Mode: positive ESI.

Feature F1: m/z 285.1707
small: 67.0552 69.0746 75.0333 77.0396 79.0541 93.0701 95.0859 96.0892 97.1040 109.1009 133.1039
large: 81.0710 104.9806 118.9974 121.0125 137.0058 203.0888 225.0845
Candidate ion formulas, none certain: C15H25O5+ 0.58. The first would be C15H24O5 as [M+H]+. If C15H25O5+: peaks explained: 121.0125 C3H5O5+, 118.9974 C3H3O5+, 109.1009 C8H13+, 95.0859 C7H11+, 81.0710 C6H9+. Observed at 7.8 min.

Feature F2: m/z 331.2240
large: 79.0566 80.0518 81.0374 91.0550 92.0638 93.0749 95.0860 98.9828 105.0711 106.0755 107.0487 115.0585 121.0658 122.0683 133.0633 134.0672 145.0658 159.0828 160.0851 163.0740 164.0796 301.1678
Small ions: 121.0658 C8H9O+, 105.0711 C8H9+, 95.0860 C7H11+, 91.0550 C7H7+. Commonly read as 91.0550 (benzyl or tropylium), though other structures fit. Candidate ion formulas, none certain: C19H32NaO3+ 0.17. Observed at 7.8 min.

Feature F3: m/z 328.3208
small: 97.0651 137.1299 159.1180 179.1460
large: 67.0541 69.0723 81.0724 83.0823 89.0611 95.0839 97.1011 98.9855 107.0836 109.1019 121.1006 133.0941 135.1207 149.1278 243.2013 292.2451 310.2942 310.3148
Best ion formula, uncertain: C20H42NO2+. Some main peaks are unassigned, so the spectrum may be mixed. Observed at 7.8 min.

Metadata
Source given for the study: unidentified soil organisms
Acquired on: TripleTOF 5600
Material: soil
Method: positive mode, TripleTOF 5600
Data set: Nitrogen deposition soil samples
Accession: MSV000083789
